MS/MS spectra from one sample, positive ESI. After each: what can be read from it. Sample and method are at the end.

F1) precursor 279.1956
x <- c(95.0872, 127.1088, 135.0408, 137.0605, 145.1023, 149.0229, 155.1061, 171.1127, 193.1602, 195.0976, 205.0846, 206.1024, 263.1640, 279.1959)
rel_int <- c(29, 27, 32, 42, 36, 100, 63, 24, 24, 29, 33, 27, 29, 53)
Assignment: The ion is C17H27O3+. Some main peaks are unassigned, so the spectrum may be mixed. Retention time: 4.0 min.

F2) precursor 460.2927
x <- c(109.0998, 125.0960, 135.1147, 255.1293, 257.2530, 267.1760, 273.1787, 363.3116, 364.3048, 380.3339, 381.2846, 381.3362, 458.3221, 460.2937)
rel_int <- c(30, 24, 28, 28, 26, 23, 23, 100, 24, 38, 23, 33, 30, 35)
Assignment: Mass differences fit SO3 to 380.3339. No confident formula. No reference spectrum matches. Retention time: 6.0 min.

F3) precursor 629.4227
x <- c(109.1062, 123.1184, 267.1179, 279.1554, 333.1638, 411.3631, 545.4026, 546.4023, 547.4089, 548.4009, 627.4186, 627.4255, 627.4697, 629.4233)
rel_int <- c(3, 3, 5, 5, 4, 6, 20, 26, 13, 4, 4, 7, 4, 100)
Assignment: No confident formula. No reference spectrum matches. Retention time: 7.4 min.

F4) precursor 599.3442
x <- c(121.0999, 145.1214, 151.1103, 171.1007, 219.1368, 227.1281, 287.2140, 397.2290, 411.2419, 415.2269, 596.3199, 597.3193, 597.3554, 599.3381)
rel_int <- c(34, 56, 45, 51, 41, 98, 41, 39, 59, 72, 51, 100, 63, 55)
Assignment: Ion formula probably C31H51O11+. Another ion of the same compound would help confirm this. Retention time: 5.7 min.

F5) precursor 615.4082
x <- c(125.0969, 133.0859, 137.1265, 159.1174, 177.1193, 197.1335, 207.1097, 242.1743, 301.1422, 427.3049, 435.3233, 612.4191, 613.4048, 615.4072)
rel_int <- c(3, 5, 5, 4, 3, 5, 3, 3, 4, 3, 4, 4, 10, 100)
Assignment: Fragments with one fitting formula: 159.1174 C12H15+, 125.0969 C8H13O+. No confident formula. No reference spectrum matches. Retention time: 7.2 min.

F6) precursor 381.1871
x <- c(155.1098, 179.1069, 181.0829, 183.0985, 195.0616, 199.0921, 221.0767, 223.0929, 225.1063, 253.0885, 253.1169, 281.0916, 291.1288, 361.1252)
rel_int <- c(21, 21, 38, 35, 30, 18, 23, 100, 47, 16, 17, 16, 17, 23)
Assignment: No confident formula. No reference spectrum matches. Retention time: 1.9 min.

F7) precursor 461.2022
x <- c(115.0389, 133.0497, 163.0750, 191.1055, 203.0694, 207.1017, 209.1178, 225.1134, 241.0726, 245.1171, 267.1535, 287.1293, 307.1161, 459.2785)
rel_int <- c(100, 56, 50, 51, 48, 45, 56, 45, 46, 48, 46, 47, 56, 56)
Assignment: Ion formula probably C21H33O11+. Retention time: 3.0 min.

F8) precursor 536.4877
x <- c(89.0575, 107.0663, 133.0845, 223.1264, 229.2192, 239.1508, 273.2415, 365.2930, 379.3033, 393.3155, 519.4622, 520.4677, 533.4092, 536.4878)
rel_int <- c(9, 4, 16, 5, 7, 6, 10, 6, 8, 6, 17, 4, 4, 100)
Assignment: Mass differences fit NH3 to 519.4622. No confident formula. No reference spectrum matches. Retention time: 9.4 min.

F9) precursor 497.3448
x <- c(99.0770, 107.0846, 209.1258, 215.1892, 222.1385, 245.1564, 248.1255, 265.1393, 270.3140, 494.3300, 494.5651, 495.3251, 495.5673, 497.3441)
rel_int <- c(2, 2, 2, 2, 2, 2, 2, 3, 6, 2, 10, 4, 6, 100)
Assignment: No confident formula. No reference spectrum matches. Retention time: 7.5 min.

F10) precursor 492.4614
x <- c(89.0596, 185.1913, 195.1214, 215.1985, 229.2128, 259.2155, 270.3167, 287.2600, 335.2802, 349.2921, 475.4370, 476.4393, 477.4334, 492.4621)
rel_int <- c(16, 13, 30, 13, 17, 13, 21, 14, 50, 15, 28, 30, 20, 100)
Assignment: Fragments with one fitting formula: 89.0596 C4H9O2+. Possible markers: 89.0596 (polyethylene glycol unit). No confident formula. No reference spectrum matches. Retention time: 9.4 min.

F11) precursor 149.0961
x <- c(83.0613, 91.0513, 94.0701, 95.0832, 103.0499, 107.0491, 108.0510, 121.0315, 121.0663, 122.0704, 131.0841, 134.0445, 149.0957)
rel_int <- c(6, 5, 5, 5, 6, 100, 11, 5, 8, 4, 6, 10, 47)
ion <- c(NA, NA, NA, NA, NA, "C7H7O+ (loss of C3H6)", NA, NA, NA, NA, NA, NA, "C10H13O+ (precursor)")
Assignment: Ion formula probably C10H13O+. May be an in-source fragment. Retention time: 2.9 min.

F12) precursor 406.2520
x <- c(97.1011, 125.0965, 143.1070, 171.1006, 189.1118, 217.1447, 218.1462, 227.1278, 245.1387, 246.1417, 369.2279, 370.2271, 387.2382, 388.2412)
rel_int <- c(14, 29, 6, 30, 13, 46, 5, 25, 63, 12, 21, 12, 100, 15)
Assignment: Ion formula probably C20H37O8+. What was isolated is the M+1 isotope of that ion. Retention time: 4.4 min.

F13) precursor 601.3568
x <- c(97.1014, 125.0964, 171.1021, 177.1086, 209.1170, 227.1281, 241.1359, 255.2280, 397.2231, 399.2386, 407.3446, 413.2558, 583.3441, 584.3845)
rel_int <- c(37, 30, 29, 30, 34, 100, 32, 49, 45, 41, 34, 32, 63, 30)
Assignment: Mass differences fit H2O to 583.3441. Fragments with one fitting formula: 171.1021 C9H15O3+, 125.0964 C8H13O+, 97.1014 C7H13+. No confident formula. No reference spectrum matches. Retention time: 6.1 min.

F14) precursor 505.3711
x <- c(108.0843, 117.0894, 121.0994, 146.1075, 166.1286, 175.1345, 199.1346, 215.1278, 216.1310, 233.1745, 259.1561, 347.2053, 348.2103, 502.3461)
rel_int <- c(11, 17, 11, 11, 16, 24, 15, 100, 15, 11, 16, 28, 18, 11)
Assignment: No confident formula. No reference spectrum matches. Retention time: 7.2 min.

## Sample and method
Listed for the study as a whole: Homo sapiens, environmental samples
Acquired on: maXis
Preparation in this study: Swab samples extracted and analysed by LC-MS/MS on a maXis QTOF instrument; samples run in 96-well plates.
Sample: material: house wall surface
Study: Amazon skin and environmental samples
Keywords: Amazon, skin, environment
